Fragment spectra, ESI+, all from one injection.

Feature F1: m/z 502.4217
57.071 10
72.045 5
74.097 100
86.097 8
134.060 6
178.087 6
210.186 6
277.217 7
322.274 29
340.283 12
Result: Low-mass fragments fit 86.097 C5H12N+, 74.097 C4H12N+. RT 9.1 min.

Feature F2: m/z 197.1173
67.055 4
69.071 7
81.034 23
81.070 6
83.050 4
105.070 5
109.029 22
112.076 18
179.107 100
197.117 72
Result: Tentatively 5-hexylfuran-2-carboxylic acid, CCCCCCc1ccc(C(=O)O)o1 (C11H16O3, [M+H]+). RT 9.1 min.
Peak formulas, by exact mass: 67.055 C5H7+ | 69.071 C5H9+ | 81.034 C5H5O+ | 81.070 C6H9+ | 83.050 C5H7O+ | 105.070 C8H9+ | 109.029 C6H5O2+ | 179.107 C11H15O2+ | 197.117 precursor
Candidates for C11H16O3 [M+H]+, with the chance of each: 5-hexylfuran-2-carboxylic acid, CCCCCCc1ccc(C(=O)O)o1: 62% | 5-hexylfuran-3-carboxylic acid, CCCCCCc1cc(C(=O)O)co1: 3% | none of these: 35%

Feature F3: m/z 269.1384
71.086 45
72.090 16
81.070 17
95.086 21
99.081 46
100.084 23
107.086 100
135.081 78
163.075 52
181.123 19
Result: Likely formula C14H20O5 ([M+H]+, ion C14H21O5+). RT 9.1 min.
Peak formulas, by exact mass: 71.086 C5H11+ | 81.070 C6H9+ | 95.086 C7H11+ | 99.081 C6H11O+ | 107.086 C8H11+ | 135.081 C9H11O+ | 163.075 C10H11O2+ | 181.123 C11H17O2+

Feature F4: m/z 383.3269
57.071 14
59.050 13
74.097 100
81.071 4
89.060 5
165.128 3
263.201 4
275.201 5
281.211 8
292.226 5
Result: Tentative composition C22H43N2O3+. The call may need more than this one scan. RT 9.1 min.
Peak formulas, by exact mass: 57.071 C4H9+ | 59.050 C3H7O+ | 74.097 C4H12N+ | 281.211 C17H29O3+

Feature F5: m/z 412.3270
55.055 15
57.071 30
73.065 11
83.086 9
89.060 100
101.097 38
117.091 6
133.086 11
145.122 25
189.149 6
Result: Tentatively CCCCOCCOCCOCCOCCOCCOCCOCCCC (C20H42O7, [M+NH4]+). Class: Organooxygen compounds. RT 9.1 min.
Peak formulas, by exact mass: 55.055 C4H7+ | 57.071 C4H9+ | 73.065 C4H9O+ | 83.086 C6H11+ | 89.060 C4H9O2+ | 101.097 C6H13O+ | 117.091 C6H13O2+ | 133.086 C6H13O3+ | 145.122 C8H17O2+ | 189.149 C10H21O3+
Candidates for C20H42O7 [M+NH4]+, with the chance of each: CCCCOCCOCCOCCOCCOCCOCCOCCCC: 70% | none of these: 30%

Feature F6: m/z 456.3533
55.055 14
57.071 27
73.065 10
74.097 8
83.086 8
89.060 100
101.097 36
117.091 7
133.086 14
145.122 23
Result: Tentatively CCCCOCCOCCOCCOCCOCCOCCOCCOCCCC (C22H46O8, [M+NH4]+). Class: Organooxygen compounds. RT 9.1 min.
Peak formulas, by exact mass: 55.055 C4H7+ | 57.071 C4H9+ | 73.065 C4H9O+ | 83.086 C6H11+ | 89.060 C4H9O2+ | 101.097 C6H13O+ | 117.091 C6H13O2+ | 133.086 C6H13O3+ | 145.122 C8H17O2+
Candidates for C22H46O8 [M+NH4]+, with the chance of each: CCCCOCCOCCOCCOCCOCCOCCOCCOCCCC: 64% | none of these: 36%

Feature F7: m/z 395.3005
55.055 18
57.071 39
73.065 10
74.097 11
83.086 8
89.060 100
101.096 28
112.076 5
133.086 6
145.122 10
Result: Tentatively CCCCOCCOCCOCCOCCOCCOCCOCCCC or a related isomer (C20H42O7, [M+H]+). Class: Organooxygen compounds. RT 9.1 min.
Peak formulas, by exact mass: 55.055 C4H7+ | 57.071 C4H9+ | 73.065 C4H9O+ | 83.086 C6H11+ | 89.060 C4H9O2+ | 101.096 C6H13O+ | 133.086 C6H13O3+ | 145.122 C8H17O2+
Candidates for C20H42O7 [M+H]+, with the chance of each: CCCCOCCOCCOCCOCCOCCOCCOCCCC: 36% | none of these: 64%

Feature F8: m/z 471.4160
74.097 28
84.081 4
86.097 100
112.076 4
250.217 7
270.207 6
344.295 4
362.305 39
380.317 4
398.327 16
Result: Low-mass fragments fit 86.097 C5H12N+, 74.097 C4H12N+. RT 9.1 min.

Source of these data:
Mass spectrometer: Q Exactive HF
Preparation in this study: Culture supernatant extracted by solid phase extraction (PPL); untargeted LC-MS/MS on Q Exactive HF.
Extract: solid phase extraction (PPL)
Material: culture supernatant
Dataset: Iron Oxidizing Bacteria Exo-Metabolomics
